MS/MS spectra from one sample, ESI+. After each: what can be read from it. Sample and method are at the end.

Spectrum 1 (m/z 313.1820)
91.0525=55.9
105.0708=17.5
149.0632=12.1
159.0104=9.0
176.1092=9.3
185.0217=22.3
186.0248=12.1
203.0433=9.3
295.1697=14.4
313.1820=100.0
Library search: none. Formula: undetermined. Mass differences fit H2O to 295.1697. Elutes at 5.3 min.

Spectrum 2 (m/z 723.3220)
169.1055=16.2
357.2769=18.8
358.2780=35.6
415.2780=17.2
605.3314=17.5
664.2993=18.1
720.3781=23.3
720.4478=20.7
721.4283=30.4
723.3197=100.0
Ion formula probably C34H52NaO15+. A better scan would help confirm this. Elutes at 5.3 min.

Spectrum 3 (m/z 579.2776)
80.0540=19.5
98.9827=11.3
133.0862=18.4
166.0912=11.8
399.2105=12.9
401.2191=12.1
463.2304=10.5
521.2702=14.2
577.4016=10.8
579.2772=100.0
Ion formula probably C28H44NaO11+. A better scan would help confirm this. Elutes at 5.3 min.

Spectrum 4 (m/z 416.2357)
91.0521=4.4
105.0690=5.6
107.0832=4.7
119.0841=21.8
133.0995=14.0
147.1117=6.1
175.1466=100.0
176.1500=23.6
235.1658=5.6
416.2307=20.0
Ion formula probably C23H34N3O2S+. A better scan would help confirm this. Elutes at 5.4 min.

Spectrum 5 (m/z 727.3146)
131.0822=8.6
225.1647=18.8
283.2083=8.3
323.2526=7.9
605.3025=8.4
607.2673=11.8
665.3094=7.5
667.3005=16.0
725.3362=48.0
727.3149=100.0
Ion formula probably C33H52NaO16+. A better scan would help confirm this. Elutes at 5.4 min.

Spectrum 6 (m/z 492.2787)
119.0848=13.1 (C9H11+)
133.0992=10.2
175.1476=100.0 (C13H19+)
176.1521=17.7
353.2260=5.8
355.2126=12.2 (C19H31O6+)
415.2322=47.7 (C21H35O8+ (C2H7NO2 lost))
416.2372=8.6
426.1348=5.3
444.1473=4.9
Likely formula C23H38O10 ([M+NH4]+, ion C23H42NO10+). Likely class: Carboxylic acids and derivatives. Elutes at 5.4 min.
Structure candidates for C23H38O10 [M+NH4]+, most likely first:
  (4,6,7,9-tetraacetyloxy-5-propyldecan-2-yl) acetate, CCCC(C(CC(C)OC(C)=O)OC(C)=O)C(OC(C)=O)C(CC(C)OC(C)=O)OC(C)=O (0.09)
  CCCC(CC(CC(CC(CC(C)OC(C)=O)OC(C)=O)OC(C)=O)OC(C)=O)OC(C)=O (in silico) (0.05)
  something else (0.86)

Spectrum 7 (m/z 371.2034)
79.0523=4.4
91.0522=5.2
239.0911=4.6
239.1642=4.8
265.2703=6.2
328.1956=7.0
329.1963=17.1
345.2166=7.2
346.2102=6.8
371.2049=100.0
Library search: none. Formula: undetermined. Mass differences fit HNCO to 328.1956. Elutes at 5.4 min.

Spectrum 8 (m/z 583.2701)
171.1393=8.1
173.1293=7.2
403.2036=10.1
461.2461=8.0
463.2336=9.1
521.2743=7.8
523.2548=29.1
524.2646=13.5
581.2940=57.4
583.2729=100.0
Ion formula probably C27H44NaO12+. A better scan would help confirm this. Elutes at 5.4 min.

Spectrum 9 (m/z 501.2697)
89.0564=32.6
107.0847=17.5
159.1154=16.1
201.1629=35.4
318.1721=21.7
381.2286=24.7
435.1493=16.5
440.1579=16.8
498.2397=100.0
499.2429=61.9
Ion formula probably C25H41O10+. A better scan would help confirm this. Much of the strong signal is not assigned to this ion. Elutes at 5.4 min.

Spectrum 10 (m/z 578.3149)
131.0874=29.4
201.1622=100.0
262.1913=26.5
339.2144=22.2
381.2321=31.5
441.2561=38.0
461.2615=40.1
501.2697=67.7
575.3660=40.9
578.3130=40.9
Ion formula probably C27H48NO12+. A better scan would help confirm this. Elutes at 5.4 min.

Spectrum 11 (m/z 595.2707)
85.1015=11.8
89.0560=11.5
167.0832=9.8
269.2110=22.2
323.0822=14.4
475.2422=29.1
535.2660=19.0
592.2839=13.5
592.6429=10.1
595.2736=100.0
Ion formula probably C28H44NaO12+. A better scan would help confirm this. Elutes at 5.5 min.

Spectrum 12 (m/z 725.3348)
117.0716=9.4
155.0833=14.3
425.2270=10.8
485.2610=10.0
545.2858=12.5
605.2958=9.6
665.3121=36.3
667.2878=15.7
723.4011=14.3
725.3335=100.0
Ion formula probably C34H54NaO15+. Elutes at 5.5 min.

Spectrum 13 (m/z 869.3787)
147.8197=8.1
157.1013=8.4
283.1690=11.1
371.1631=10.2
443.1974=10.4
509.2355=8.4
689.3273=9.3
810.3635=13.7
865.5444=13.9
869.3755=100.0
Ion formula probably C40H62NaO19+. A better scan would help confirm this. Elutes at 5.5 min.

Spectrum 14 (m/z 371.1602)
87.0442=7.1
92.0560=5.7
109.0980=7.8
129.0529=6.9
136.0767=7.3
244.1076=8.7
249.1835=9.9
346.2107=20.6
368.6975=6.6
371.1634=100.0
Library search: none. Formula: undetermined. Low-mass fragments fit 87.0442 C4H7O2+. Elutes at 5.5 min.

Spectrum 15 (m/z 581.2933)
117.0668=13.5
145.0980=12.6
201.1621=23.4
261.1858=10.1 (C17H25O2+)
401.2294=8.2 (C22H34NaO5+)
463.2274=9.1 (C23H36NaO8+)
501.2693=18.0 (C25H41O10+ (C3H5NaO lost))
521.2803=9.4
523.2597=9.7
581.2945=100.0 (C28H46NaO11+ (precursor))
Ion formula probably C28H46NaO11+. A better scan would help confirm this. Elutes at 5.5 min.

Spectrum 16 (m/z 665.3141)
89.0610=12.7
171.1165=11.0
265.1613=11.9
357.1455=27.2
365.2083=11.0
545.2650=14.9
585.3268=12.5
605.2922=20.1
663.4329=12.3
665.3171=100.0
Ion formula probably C32H50NaO13+. A better scan would help confirm this. Elutes at 5.5 min.

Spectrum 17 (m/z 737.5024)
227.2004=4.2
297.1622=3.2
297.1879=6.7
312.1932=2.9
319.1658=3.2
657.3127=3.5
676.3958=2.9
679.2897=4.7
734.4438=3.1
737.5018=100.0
Ion formula probably C36H74NaO13+. Another ion of the same compound would help confirm this. Elutes at 5.5 min.

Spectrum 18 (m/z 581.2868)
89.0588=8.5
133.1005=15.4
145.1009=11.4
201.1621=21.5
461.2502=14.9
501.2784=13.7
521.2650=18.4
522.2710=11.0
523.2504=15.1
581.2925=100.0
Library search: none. Formula: undetermined. Mass differences fit C2H4O2 to 521.2650. Low-mass fragments fit 145.1009 C11H13+, 133.1005 C10H13+, 89.0588 C4H9O2+. Often a marker: 89.0588 (polyethylene glycol unit); isomers are possible. Elutes at 5.5 min.

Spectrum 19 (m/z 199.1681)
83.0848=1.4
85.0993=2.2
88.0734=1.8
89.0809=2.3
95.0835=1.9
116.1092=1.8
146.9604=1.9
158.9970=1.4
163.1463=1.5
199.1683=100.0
The ion is C12H23O2+. A better scan would help confirm this. Elutes at 5.5 min.

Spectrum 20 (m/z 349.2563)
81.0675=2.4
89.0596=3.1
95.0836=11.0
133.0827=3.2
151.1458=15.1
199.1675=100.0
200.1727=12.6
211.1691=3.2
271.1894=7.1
Ion formula probably C18H37O6+. Possibly formed in the source. Elutes at 5.5 min.

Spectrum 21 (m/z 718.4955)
89.0584=5.8
133.0849=7.7
177.1078=2.8
199.1683=100.0 (C12H23O2+)
200.1712=11.2
701.4699=9.0 (C34H69O14+ (NH3 lost))
702.4719=3.3
718.4960=59.7 (C34H72NO14+ (precursor))
[M+NH4]+ of C34H68O14; best candidate, uncertain: CCCCCCCCCC(=O)OCCOCCOCCOCCOCCOCCOCCOCCOCCOCCOCCOCCO. Elutes at 5.6 min.
Structure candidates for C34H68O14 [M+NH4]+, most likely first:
  CCCCCCCCCC(=O)OCCOCCOCCOCCOCCOCCOCCOCCOCCOCCOCCOCCO (0.63)
  something else (0.37)

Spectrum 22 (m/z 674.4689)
89.0586=7.2 (C4H9O2+)
133.0849=6.9
177.1107=2.7
199.1682=100.0 (C12H23O2+)
200.1715=12.6
657.4421=14.8 (C32H65O13+ (NH3 lost))
658.4471=4.9
674.4684=88.4 (C32H68NO13+ (precursor))
Likely CCCCCCCCCC(=O)OCCOCCOCCOCCOCCOCCOCCOCCOCCOCCOCCO (C32H64O13, [M+NH4]+). Elutes at 5.6 min.
Structure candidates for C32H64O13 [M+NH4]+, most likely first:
  CCCCCCCCCC(=O)OCCOCCOCCOCCOCCOCCOCCOCCOCCOCCOCCO (0.76)
  something else (0.24)

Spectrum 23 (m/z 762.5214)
89.0579=6.2
133.0842=10.9
177.1120=4.0
199.1681=100.0 (C12H23O2+)
200.1716=12.2
745.4927=4.3 (C36H73O15+ (NH3 lost))
762.5222=54.0 (C36H76NO15+ (precursor))
Likely CCCCCCCCCC(=O)OCCOCCOCCOCCOCCOCCOCCOCCOCCOCCOCCOCCOCCO (C36H72O15, [M+NH4]+). Elutes at 5.6 min.
Structure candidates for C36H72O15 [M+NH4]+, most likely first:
  CCCCCCCCCC(=O)OCCOCCOCCOCCOCCOCCOCCOCCOCCOCCOCCOCCOCCO (0.73)
  something else (0.27)

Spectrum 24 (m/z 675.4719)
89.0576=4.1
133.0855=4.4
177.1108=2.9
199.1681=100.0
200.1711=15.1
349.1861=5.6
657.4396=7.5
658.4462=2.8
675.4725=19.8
[M+NH4]+ of C32H64O13; best candidate, uncertain: CCCCCCCCCC(=O)OCCOCCOCCOCCOCCOCCOCCOCCOCCOCCOCCO. Likely class: Fatty Acyls. What was isolated is the M+1 isotope of that ion. Elutes at 5.6 min.

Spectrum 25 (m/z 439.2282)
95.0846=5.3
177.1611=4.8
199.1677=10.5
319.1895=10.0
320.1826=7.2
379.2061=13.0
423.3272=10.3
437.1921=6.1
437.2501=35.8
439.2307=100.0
Ion formula probably C21H36NaO8+. A better scan would help confirm this. Elutes at 5.6 min.

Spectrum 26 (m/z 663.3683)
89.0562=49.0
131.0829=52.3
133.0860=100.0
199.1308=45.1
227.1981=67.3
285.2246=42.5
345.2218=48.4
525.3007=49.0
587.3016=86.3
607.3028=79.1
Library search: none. Formula: undetermined. Mass differences fit C4H8 to 607.3028. Elutes at 5.6 min.

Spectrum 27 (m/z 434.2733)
81.0680=9.9
95.0852=21.6 (C7H11+)
121.0994=29.7
177.1623=100.0 (C13H21+)
235.2069=14.7
237.1835=20.2 (C15H25O2+)
297.2034=45.0
357.2266=53.3 (C19H33O6+ (C2H7NO2 lost))
358.2308=24.5
377.2356=13.4
The ion is C21H40NO8+. A better scan would help confirm this. Elutes at 5.7 min.

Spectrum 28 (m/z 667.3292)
227.1824=19.3
427.2483=18.4
487.2667=16.4 (C26H40NaO7+)
547.2896=21.2
549.2660=18.2
550.2726=17.7 (C27H43NaO10+•)
607.3074=37.9 (C30H48NaO11+ (C2H4O2 lost))
608.3135=19.7 (C30H49NaO11+•)
609.3027=16.5
667.3267=100.0 (C32H52NaO13+ (precursor))
Ion formula probably C32H52NaO13+. Elutes at 5.7 min.

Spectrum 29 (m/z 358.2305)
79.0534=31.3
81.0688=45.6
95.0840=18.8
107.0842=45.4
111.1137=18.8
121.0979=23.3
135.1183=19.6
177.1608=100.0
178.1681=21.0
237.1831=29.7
Ion formula probably C21H32N3S+. A better scan would help confirm this. Much of the strong signal is not assigned to this ion. Elutes at 5.7 min.

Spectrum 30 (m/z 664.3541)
133.0990=16.0
157.1005=14.6 (C12H13+)
227.1791=100.0 (C17H23+)
228.1841=19.0
287.1970=28.3
347.2200=13.5 (C21H31O4+)
587.3082=85.4 (C29H47O12+ (C2H7NO2 lost))
588.3091=20.5
607.3102=24.0
664.3475=17.1 (C31H54NO14+ (precursor))
Ion formula probably C31H54NO14+. Another ion of the same compound would help confirm this. Elutes at 5.7 min.

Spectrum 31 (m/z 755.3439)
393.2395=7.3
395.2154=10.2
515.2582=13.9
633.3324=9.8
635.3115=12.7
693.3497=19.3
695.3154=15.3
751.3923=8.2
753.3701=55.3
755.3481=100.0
Ion formula probably C35H56NaO16+. Another ion of the same compound would help confirm this. Elutes at 5.7 min.

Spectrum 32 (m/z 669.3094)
129.0679=3.1
133.0846=2.8
227.1780=14.3 (C17H23+)
489.2472=3.5 (C25H38NaO8+)
549.2703=5.4 (C29H41O10+)
607.3112=3.6 (C30H48NaO11+ (CH2O3 lost))
609.2892=12.9
610.2949=6.7
667.3270=12.6
669.3113=100.0 (C31H50NaO14+ (precursor))
Ion formula probably C31H50NaO14+. Elutes at 5.7 min.

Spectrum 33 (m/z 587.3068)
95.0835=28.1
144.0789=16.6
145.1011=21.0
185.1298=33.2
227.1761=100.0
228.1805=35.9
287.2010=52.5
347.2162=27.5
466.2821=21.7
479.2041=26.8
Ion formula probably C29H47O12+. A better scan would help confirm this. Much of the strong signal is not assigned to this ion. Elutes at 5.7 min.

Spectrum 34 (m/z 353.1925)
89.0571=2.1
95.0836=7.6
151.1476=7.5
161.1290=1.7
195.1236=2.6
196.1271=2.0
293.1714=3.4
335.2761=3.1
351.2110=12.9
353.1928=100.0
Ion formula probably C17H30NaO6+. A better scan would help confirm this. Elutes at 5.7 min.

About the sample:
Species: Homo sapiens
Acquired on: maXis impact HD
Extract: 90% ethanol-water
Material: stool (fecal swab)
Method: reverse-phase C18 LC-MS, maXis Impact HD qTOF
Data set: American Gut Phase 1 - Metabolomics
